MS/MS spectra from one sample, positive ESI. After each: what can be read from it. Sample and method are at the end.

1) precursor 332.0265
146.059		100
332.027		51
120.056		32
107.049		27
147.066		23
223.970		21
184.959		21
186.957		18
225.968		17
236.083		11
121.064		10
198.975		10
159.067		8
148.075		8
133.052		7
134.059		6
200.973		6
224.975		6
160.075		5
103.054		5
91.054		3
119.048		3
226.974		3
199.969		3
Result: Tentative composition C16H15BrNO2+. Estimated probability 0.67. Eluted at 296 s.
Peaks:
- 332.027 = precursor
- 223.970 = C9H7BrNO+
- 198.975 = C8H8BrO+
- 184.959 = C7H6BrO+
- 160.075 = C10H10NO+
- 148.075 = C9H10NO+
- 146.059 = C9H8NO+
- 134.059 = C8H8NO+
- 121.064 = C8H9O+
- 107.049 = C7H7O+
- 103.054 = C8H7+

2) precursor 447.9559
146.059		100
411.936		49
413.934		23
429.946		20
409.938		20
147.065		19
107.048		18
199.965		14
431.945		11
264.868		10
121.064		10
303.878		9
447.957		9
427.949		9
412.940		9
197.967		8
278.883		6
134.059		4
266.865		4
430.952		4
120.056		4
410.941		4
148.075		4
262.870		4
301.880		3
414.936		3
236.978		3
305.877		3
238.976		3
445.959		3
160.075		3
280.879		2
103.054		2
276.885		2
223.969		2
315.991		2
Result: Likely inorganic or metal-containing ion. Estimated probability 0.80. Eluted at 298 s.

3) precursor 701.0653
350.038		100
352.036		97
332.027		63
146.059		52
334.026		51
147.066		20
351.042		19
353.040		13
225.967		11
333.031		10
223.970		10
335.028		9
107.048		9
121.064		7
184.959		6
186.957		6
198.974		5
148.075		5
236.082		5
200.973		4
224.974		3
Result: Formula candidates: C24H28BrF2N2O15+ 0.99. If C24H28BrF2N2O15+: main product ions: 198.974 C8H8BrO+, 186.957 C4H6BrF2O+, 148.075 C9H10NO+, 147.066 C6H11O4+, 146.059 C9H8NO+, 121.064 C8H9O+, 107.048 C7H7O+. Eluted at 298 s.

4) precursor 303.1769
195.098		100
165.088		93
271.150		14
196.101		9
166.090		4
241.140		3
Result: The ion is C11H23N6O4+. Estimated probability 0.90. Eluted at 300 s.
Peaks:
- 271.150 = C10H19N6O3+

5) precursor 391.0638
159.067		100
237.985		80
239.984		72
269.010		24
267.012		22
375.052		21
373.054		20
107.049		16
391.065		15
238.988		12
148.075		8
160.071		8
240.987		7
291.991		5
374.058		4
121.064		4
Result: Tentative composition C18H20BrN2O3+. Estimated probability 0.51. Eluted at 310 s.
Peaks:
- 391.065 = precursor
- 373.054 = C18H18BrN2O2+
- 267.012 = C11H12BrN2O+
- 237.985 = C10H9BrNO+
- 148.075 = C9H10NO+
- 121.064 = C8H9O+
- 107.049 = C7H7O+

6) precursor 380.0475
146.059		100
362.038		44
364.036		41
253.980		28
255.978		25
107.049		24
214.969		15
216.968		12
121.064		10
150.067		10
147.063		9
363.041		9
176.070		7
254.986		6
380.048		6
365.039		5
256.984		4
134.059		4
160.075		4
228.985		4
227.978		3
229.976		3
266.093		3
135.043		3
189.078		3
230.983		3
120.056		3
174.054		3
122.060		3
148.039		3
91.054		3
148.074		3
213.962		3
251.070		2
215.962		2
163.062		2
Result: Probably not a sample metabolite as such: calcium adduct ion, CaC18H16N2O3S+. Estimated probability 0.57. Eluted at 311 s.

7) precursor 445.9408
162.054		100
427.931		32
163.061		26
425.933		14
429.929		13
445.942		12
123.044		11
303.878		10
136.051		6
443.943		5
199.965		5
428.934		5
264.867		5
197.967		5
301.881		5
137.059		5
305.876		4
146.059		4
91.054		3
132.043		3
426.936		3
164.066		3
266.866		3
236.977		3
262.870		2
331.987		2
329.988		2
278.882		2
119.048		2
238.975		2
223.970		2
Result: Neutral losses: H2O to 427.931, HF to 425.933. Eluted at 313 s.

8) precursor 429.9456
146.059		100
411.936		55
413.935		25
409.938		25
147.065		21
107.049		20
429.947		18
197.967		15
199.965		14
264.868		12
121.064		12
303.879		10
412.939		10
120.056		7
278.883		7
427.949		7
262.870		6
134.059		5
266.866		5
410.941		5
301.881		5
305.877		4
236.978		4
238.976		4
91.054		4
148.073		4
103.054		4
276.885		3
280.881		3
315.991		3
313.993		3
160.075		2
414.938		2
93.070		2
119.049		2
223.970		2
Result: Neutral losses: H2O to 411.936, HF to 409.938. Eluted at 328 s.

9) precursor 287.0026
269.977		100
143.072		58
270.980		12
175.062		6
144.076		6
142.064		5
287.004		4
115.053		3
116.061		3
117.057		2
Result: Neutral losses: NH3 to 269.977. Formula candidates: C10H12BrN2O3+ 0.09. Eluted at 332 s.

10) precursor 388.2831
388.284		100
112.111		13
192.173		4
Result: The ion is C24H38NO3+. A better scan would help confirm this. Estimated probability 0.98. Eluted at 336 s.
Peaks:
- 388.284 = precursor
- 192.173 = C13H22N+
- 112.111 = C7H14N+

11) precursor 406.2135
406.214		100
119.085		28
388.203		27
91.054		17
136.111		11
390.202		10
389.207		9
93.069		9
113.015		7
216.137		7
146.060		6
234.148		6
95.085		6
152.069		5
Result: Likely formula C23H32ClNO3 ([M+H]+, ion C23H33ClNO3+). Estimated probability 0.85. Eluted at 342 s.
Peaks:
- 406.214 = precursor
- 388.203 = C23H31ClNO2+
- 234.148 = C14H20NO2+
- 216.137 = C14H18NO+
- 152.069 = C8H10NO2+
- 146.060 = C9H8NO+
- 136.111 = C9H14N+
- 119.085 = C9H11+
- 113.015 = C6H6Cl+
- 95.085 = C7H11+
- 93.069 = C7H9+
- 91.054 = C7H7+
Candidates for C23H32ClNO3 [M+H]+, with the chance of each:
- halichlorine, CC1C=CC(O)C=C(Cl)CCOC(=O)C2=CCC3CCCC4(CCCC14)N3C2, p=18%
- not listed, p=82%

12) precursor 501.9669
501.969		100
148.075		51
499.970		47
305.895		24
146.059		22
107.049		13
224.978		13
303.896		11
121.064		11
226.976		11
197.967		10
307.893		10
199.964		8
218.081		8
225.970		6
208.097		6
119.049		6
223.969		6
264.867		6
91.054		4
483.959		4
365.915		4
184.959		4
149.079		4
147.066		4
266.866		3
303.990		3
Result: Tentative composition C16H18Br2N5O4+. A better scan would help confirm this. Estimated probability 0.64. Eluted at 347 s.
Peaks:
- 501.969 = precursor
- 483.959 = C16H16Br2N5O3+
- 365.915 = C14H10Br2NO+
- 307.893 = C8H8Br2NO2+
- 303.990 = C9H11BrN3O4+
- 303.896 = C9H8Br2NO+
- 225.970 = C5H9BrNO4+
- 223.969 = C9H7BrNO+
- 218.081 = C12H12NO3+
- 208.097 = C11H14NO3+
- 197.967 = C6H5BrN3+
- 184.959 = C7H6BrO+
- 148.075 = C9H10NO+
- 146.059 = C9H8NO+
- 121.064 = C8H9O+
- 119.049 = C8H7O+
- 107.049 = C7H7O+
- 91.054 = C7H7+

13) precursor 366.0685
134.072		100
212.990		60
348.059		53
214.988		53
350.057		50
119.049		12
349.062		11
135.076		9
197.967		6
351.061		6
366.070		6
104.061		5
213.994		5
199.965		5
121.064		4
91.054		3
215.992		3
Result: Tentative composition C20H13N3NaOS+. This ion alone may not settle the call. Eluted at 349 s.

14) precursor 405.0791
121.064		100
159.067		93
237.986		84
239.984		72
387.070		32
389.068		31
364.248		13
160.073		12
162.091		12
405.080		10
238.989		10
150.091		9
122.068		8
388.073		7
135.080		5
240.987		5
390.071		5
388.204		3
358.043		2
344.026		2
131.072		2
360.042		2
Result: Neutral losses: H2O to 387.070. Formula candidates: C13H18N4O9P+ 0.31. Eluted at 355 s.

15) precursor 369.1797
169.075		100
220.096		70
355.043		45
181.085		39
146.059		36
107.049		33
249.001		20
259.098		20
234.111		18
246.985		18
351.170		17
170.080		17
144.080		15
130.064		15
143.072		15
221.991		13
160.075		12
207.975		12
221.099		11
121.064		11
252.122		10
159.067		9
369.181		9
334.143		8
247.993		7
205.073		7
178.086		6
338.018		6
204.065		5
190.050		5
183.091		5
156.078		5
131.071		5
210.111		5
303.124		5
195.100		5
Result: Likely formula C21H24N2O4 ([M+H]+, ion C21H25N2O4+). Estimated probability 0.78. Eluted at 365 s.
Peaks:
- 369.181 = precursor
- 351.170 = C21H23N2O3+
- 334.143 = C21H20NO3+
- 252.122 = C13H18NO4+
- 234.111 = C13H16NO3+
- 220.096 = C12H14NO3+
- 210.111 = C11H16NO3+
- 204.065 = C11H10NO3+
- 195.100 = C11H15O3+
- 190.050 = C10H8NO3+
- 181.085 = C10H13O3+
- 178.086 = C10H12NO2+
- 169.075 = C11H9N2+
- 160.075 = C10H10NO+
- 146.059 = C9H8NO+
- 144.080 = C10H10N+
- 131.071 = C6H11O3+
- 130.064 = C9H8N+
- 121.064 = C8H9O+
- 107.049 = C7H7O+

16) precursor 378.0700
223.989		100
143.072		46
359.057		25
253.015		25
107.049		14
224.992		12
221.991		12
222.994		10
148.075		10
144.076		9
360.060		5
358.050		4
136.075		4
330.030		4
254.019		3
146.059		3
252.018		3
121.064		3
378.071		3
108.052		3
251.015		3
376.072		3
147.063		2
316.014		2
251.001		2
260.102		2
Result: Formula candidates: C17H11F3N3O4+ 0.57. If right, neutral C17H10F3N3O4, [M+H]+. If C17H11F3N3O4+: assigned ions: 148.075 C9H10NO+, 107.049 C7H7O+. Eluted at 370 s.

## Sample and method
Organism: Dendrilla (sponge)
Run details: extract: dichloromethane-methanol (1:1); method: C18 reversed phase, positive ESI, Bruker ImpactII Qq-TOF; setting: Solomon Islands; material: frozen sponge tissue
Project: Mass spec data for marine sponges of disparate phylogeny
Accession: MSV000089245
